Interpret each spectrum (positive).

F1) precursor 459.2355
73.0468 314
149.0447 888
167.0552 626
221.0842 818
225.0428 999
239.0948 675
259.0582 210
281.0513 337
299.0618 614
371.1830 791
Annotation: Formula: undetermined. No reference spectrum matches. Eluted at 14.7 min.

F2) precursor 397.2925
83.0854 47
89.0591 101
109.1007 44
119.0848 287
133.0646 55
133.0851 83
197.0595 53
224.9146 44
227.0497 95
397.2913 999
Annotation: By mass alone: 119.0848 C9H11+, 109.1007 C8H13+, 89.0591 C4H9O2+, 83.0854 C6H11+. Possible markers: 89.0591 (polyethylene glycol unit). Formula: undetermined. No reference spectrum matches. Eluted at 14.7 min.

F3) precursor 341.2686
67.0540 627 C5H7+
69.0697 127 C5H9+
73.0466 999
81.0697 102 C6H9+
85.0646 295 C5H9O+
91.0570 711
95.0489 106 C6H7O+
95.0851 160 C7H11+
99.0437 585 C5H7O2+
113.0593 274 C6H9O2+
Annotation: C20H37O4+; most likely C20H36O4 as [M+H]+. No structure assigned. Eluted at 14.7 min.

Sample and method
Organism: Homo sapiens
Instrument: Orbitrap Eclipse
Preparation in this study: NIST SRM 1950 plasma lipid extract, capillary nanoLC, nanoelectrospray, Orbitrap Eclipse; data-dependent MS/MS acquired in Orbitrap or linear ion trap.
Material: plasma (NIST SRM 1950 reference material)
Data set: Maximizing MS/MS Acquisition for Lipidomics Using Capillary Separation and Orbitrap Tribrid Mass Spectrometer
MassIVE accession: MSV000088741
